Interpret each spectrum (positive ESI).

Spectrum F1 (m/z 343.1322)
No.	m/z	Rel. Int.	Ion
1	184.0425	100	C8H10NO2S+
2	343.1317	41	precursor
3	86.0968	15	C5H12N+
4	297.1253	11
5	84.0812	8	C5H10N+
6	176.0706	7	C10H10NO2+
7	124.0758	6	C7H10NO+
8	126.0550	6	C6H8NO2+
9	130.0650	6	C9H8N+
10	185.0454	6
11	138.0543	5	C7H8NO2+
12	70.0658	4
13	156.0467	4
14	115.0213	4
15	325.1189	3
16	166.0319	3
Which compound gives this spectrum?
Ion formula probably C15H23N2O5S+. Retention time: 209 s.

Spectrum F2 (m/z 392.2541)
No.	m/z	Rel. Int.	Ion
1	120.0809	100	C8H10N+
2	86.0969	72	C5H12N+
3	233.1646	58	C14H21N2O+
4	261.1589	15
5	70.0656	10	C4H8N+
6	149.0235	8	C8H5O3+
7	84.0811	6	C5H10N+
8	392.2483	5
9	234.1685	5
10	245.1860	4
11	121.0839	4
12	326.9779	4
13	81.0706	3
What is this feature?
[M+H]+ of C21H33N3O4; a weak lead is Phe-Leu-Ile, CCC(C)C(NC(=O)C(CC(C)C)NC(=O)C(N)Cc1ccccc1)C(=O)O or something close to it. Class: Polypeptides. Retention time: 210 s.

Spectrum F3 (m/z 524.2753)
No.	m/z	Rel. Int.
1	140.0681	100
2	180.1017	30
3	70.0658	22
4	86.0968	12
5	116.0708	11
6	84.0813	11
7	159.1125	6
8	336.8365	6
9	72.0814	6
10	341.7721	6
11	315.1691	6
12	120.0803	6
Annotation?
Fragments with one fitting formula: 116.0708 C5H10NO2+, 86.0968 C5H12N+, 84.0813 C5H10N+, 72.0814 C4H10N+. No confident formula. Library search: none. Retention time: 212 s.

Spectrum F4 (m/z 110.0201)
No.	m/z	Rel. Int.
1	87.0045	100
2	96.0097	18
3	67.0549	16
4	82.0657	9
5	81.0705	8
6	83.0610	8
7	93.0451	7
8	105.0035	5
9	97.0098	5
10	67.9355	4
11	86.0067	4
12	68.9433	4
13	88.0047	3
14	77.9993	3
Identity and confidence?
Likely magnesium adduct ion: MgC2H4N3O+. This scan alone may not settle the call. Retention time: 213 s.

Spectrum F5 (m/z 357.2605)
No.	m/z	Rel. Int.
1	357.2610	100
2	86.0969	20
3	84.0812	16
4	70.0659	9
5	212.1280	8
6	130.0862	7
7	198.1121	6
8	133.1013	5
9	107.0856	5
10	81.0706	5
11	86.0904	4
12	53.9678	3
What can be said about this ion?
Fragments with one fitting formula: 133.1013 C10H13+, 130.0862 C6H12NO2+, 107.0856 C8H11+, 86.0969 C5H12N+, 84.0812 C5H10N+. Possible markers: 86.0969 (leucine or isoleucine immonium), 84.0812 (lysine or pipecolate immonium). No confident formula. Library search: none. Retention time: 213 s.

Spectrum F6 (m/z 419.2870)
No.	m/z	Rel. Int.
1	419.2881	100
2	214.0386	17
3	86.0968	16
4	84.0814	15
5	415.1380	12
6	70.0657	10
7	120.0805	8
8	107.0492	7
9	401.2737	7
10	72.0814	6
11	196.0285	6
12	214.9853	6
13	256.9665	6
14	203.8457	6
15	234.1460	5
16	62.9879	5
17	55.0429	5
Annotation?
The ion is C22H40N2NaO4+. Another ion of the same compound would help confirm this. Retention time: 213 s.

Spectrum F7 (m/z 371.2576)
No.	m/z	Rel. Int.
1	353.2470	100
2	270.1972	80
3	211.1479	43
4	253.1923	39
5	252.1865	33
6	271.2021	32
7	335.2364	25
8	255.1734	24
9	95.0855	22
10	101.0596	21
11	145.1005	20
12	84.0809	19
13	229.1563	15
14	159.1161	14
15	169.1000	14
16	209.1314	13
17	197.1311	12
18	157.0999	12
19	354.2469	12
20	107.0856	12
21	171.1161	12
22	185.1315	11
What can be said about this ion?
Precursor loses H2O to 353.2470, 2 H2O to 335.2364. Fragments with one fitting formula: 107.0856 C8H11+, 101.0596 C5H9O2+, 95.0855 C7H11+, 84.0809 C5H10N+. Possible markers: 84.0809 (lysine or pipecolate immonium). No confident formula. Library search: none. Retention time: 214 s.

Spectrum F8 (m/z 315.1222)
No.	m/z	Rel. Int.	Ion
1	133.0648	100	C9H9O+
2	297.1117	18	C18H17O4+ (H2O lost)
3	107.0494	15	C7H7O+
4	123.0441	13	C7H7O2+
5	279.1009	10
6	165.0545	10	C9H9O3+
7	149.0595	7	C9H9O2+
8	145.0646	6	C10H9O+
9	134.0679	4
10	296.0993	4
11	278.0895	4
12	315.1216	4	precursor
13	105.0702	4
14	261.0909	3
Annotation?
[M+H]+ of C18H18O5; a weak lead is 6-Hydroxyenterolactone, O=C1OCC(Cc2cccc(O)c2)C1Cc1cc(O)ccc1O or something close to it. Class: Furanoid lignans. Retention time: 215 s.
Ranked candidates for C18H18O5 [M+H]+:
5-Hydroxyenterolactone, O=C1OCC(Cc2cccc(O)c2)C1Cc1cc(O)cc(O)c1: 0.26
4'-Hydroxyenterolactone, O=C1OCC(Cc2ccc(O)c(O)c2)C1Cc1cccc(O)c1: 0.10
4-Hydroxyenterolactone, O=C1OCC(Cc2cccc(O)c2)C1Cc1ccc(O)c(O)c1: 0.08
6'-Hydroxyenterolactone, O=C1OCC(Cc2cc(O)ccc2O)C1Cc1cccc(O)c1: 0.04
6-Hydroxyenterolactone, O=C1OCC(Cc2cccc(O)c2)C1Cc1cc(O)ccc1O: 0.04
not listed: 0.48

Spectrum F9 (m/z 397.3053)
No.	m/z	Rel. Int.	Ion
1	379.2942	100
2	72.0814	59	C4H10N+
3	397.3067	48	precursor
4	361.2835	33
5	84.0813	25	C5H10N+
6	344.2594	25	C22H34NO2+ (2 H2O + NH3 lost)
7	86.0968	21	C5H12N+
8	362.2700	14	C22H36NO3+ (H2O + NH3 lost)
9	70.0657	13	C4H8N+
10	151.0753	11	C9H11O2+
11	107.0494	10	C7H7O+
12	331.8567	9
13	81.0707	9	C6H9+
14	116.0701	9	C5H10NO2+
15	107.9542	8
16	109.1012	8	C8H13+
17	77.9489	7
18	101.9460	7
19	110.0707	7
Which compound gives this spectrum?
Likely formula C22H40N2O4 ([M+H]+, ion C22H41N2O4+). Retention time: 215 s.

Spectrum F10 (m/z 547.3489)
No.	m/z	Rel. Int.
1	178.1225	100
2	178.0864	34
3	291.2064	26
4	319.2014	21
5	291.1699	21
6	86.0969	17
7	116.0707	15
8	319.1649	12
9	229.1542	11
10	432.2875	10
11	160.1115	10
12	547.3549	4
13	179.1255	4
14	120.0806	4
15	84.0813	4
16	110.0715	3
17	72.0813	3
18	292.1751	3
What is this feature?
Fragments with one fitting formula: 116.0707 C5H10NO2+, 86.0969 C5H12N+. Possible markers: 86.0969 (leucine or isoleucine immonium). Ranked ion formulas (unconfirmed): C29H47N4O6+ 0.12. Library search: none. Retention time: 216 s.

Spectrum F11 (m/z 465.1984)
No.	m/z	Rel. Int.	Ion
1	465.1987	100	precursor
2	84.0813	9	C5H10N+
3	110.0715	8
4	70.0658	7	C4H8N+
5	86.0966	6	C5H12N+
6	120.0808	5	C8H10N+
7	301.9994	5
8	439.0562	4
9	203.0732	4	C15H9N+•
10	156.0756	4
Best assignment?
Likely formula C24H30N2O6 ([M+Na]+, ion C24H30N2NaO6+). Another ion of the same compound would help confirm this. Retention time: 217 s.

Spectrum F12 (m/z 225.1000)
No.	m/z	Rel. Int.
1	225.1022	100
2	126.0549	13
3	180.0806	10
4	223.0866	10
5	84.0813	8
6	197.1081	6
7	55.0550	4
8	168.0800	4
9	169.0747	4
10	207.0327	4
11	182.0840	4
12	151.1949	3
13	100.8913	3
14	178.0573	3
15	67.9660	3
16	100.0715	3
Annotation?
Precursor loses C2H8NO4P to 84.0813. Fragments with one fitting formula: 126.0549 C6H8NO2+, 84.0813 C5H10N+. Possible markers: 84.0813 (lysine or pipecolate immonium). No confident formula. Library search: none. Retention time: 218 s.

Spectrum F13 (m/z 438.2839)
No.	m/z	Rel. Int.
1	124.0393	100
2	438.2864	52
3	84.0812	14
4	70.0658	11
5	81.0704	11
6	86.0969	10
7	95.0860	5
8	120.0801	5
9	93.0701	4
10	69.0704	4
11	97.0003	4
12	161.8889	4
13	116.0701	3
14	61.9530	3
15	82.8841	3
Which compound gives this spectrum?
Ranked ion formulas (unconfirmed): C24H40NO6+ 0.77. If C24H40NO6+: fragment formulas: 95.0860 C7H11+, 93.0701 C7H9+, 81.0704 C6H9+, 69.0704 C5H9+. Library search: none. Retention time: 220 s.

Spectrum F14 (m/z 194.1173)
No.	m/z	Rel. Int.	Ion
1	194.1174	100	precursor
2	135.0440	55	C8H7O2+ (C3H9N lost)
3	58.0659	18	C3H8N+
4	123.0440	7	C7H7O2+ (C4H9N lost)
5	153.0545	3
6	189.0440	3
7	107.0492	3	C7H7O+ (C4H9NO lost)
8	171.0559	3
9	56.9655	2
10	94.0654	2	C6H8N+
11	136.0475	2
12	81.0706	2
Which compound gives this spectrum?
Tentatively (4-carboxyphenyl)methyl-trimethylazanium, C[N+](C)(C)Cc1ccc(C(=O)O)cc1 (C11H16NO2, [M]+). Retention time: 220 s.
Ranked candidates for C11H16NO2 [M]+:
(4-carboxyphenyl)methyl-trimethylazanium, C[N+](C)(C)Cc1ccc(C(=O)O)cc1: 0.55
(3-carboxyphenyl)methyl-trimethylazanium, C[N+](C)(C)Cc1cccc(C(=O)O)c1: 0.06
not listed: 0.39

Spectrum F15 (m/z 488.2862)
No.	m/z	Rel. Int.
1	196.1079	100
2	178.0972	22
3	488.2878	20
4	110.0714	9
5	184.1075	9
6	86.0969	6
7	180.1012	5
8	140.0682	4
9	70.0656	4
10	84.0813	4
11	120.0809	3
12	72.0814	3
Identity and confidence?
Fragments with one fitting formula: 110.0714 C5H8N3+, 86.0969 C5H12N+. No confident formula. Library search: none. Retention time: 221 s.

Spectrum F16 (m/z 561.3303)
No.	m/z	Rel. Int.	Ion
1	192.1017	100	C11H14NO2+
2	305.1852	35
3	333.1804	21	C18H25N2O4+
4	116.0708	19	C5H10NO2+
5	86.0971	16	C5H12N+
6	229.1546	12	C11H21N2O3+
7	70.0658	8	C4H8N+
8	84.0815	6	C5H10N+
9	334.1836	5
10	120.0813	5	C8H10N+
11	477.2115	3
Identity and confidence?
Ion formula probably C29H45N4O7+. Retention time: 222 s.

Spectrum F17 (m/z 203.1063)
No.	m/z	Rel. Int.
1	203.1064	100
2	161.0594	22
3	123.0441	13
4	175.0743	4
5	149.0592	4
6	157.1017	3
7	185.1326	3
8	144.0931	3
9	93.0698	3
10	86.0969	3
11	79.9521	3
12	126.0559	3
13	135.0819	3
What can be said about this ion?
Precursor loses C2H4 to 175.0743, C3H6 to 161.0594, CH2O2 to 157.1017. Fragments with one fitting formula: 157.1017 C12H13+, 123.0441 C7H7O2+, 93.0698 C7H9+, 86.0969 C5H12N+. No confident formula. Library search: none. Retention time: 222 s.

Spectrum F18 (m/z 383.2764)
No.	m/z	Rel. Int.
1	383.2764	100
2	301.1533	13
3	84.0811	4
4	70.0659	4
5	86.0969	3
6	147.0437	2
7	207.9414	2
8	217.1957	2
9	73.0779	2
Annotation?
Fragments with one fitting formula: 86.0969 C5H12N+, 84.0811 C5H10N+. Possible markers: 86.0969 (leucine or isoleucine immonium), 84.0811 (lysine or pipecolate immonium). No confident formula. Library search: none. Retention time: 222 s.

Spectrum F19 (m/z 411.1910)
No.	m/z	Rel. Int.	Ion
1	177.0544	100	C10H9O3+ feruloyl acylium
2	147.0437	34	C9H7O2+ coumaroyl acylium
3	235.1442	21	C13H19N2O2+
4	145.0283	20	C9H5O2+
5	265.1545	19	C14H21N2O3+
6	72.0814	7	C4H10N+
7	218.1176	6	C13H16NO2+
8	178.0578	5
9	84.0813	4	C5H10N+
10	89.1079	4
11	86.0967	3
12	70.0658	3
Best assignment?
Likely COc1cc(C=CC(=O)NCCCCNC(=O)C=Cc2ccc(O)cc2)ccc1O (C23H26N2O5, [M+H]+). Class: Cinnamic acids and derivatives. Retention time: 224 s.
Ranked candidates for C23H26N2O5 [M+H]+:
COc1cc(C=CC(=O)NCCCCNC(=O)C=Cc2ccc(O)cc2)ccc1O: 0.70
Coumaroyl feruloylputrescine, COc1cc(C=CC(=O)N(CCCCN)C(=O)C=Cc2ccc(O)cc2)ccc1O: 0.04
not listed: 0.26

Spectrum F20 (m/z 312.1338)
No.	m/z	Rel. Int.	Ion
1	312.1335	100	precursor
2	295.1072	90	C17H15N2O3+ (NH3 lost)
3	156.0808	34	C11H10N+
4	188.0701	21	C11H10NO2+
5	296.1096	8
6	146.0598	7	C9H8NO+
7	156.0108	6
8	165.0658	5	C8H9N2O2+
9	266.1283	5	C16H16N3O+ (CH2O2 lost)
10	108.0443	4	C6H6NO+
11	247.1065	4
12	214.0851	4
13	267.1119	4
14	194.0961	3
15	55.0549	3
16	241.0964	3
Which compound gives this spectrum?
Likely formula C17H17N3O3 ([M+H]+, ion C17H18N3O3+). Retention time: 225 s.

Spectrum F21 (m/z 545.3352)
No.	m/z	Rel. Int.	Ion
1	176.1068	100	C11H14NO+
2	289.1906	36	C17H25N2O2+
3	317.1854	25	C18H25N2O3+
4	116.0708	11	C5H10NO2+
5	86.0969	11	C5H12N+
6	229.1544	9	C11H21N2O3+
7	177.1106	5
8	318.1889	3
9	290.1938	3
What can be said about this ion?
Likely formula C29H44N4O6 ([M+H]+, ion C29H45N4O6+). Retention time: 225 s.

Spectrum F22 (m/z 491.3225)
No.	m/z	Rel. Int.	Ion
1	86.0969	100	C5H12N+
2	120.0810	83	C8H10N+
3	185.1648	59	C10H21N2O+
4	279.1700	57	C15H23N2O3+
5	213.1596	50	C11H21N2O2+
6	72.0813	33	C4H10N+
7	70.0658	9	C4H8N+
8	166.0872	7	C9H12NO2+
9	84.0811	7	C5H10N+
10	233.1642	7	C14H21N2O+
11	116.0704	5	C5H10NO2+
12	468.7776	4
13	315.2061	4	C19H27N2O2+
14	280.1720	4
Identity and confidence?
[M+H]+ of C26H42N4O5; a weak lead is CC(C)CC(N)C(=O)NC(CC(C)C)C(=O)NC(C(=O)NC(Cc1ccccc1)C(=O)O)C(C)C or something close to it. Retention time: 225 s.

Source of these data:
Sample origin: Rattus norvegicus
Acquired on: Q Exactive
Preparation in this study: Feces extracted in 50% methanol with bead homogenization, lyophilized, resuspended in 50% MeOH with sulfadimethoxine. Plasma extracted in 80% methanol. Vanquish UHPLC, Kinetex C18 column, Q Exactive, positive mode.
Treatment: prebiotic diet (GOS and polydextrose)
Strain: Sprague Dawley
Method: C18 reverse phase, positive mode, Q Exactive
Material: feces
Latitude and longitude as deposited: 42.06 N, 87.67 W
Extract: methanol-water methanol-water (1:1)
Time: time point 1
Data set: ONR Primary - Stool and Plasma
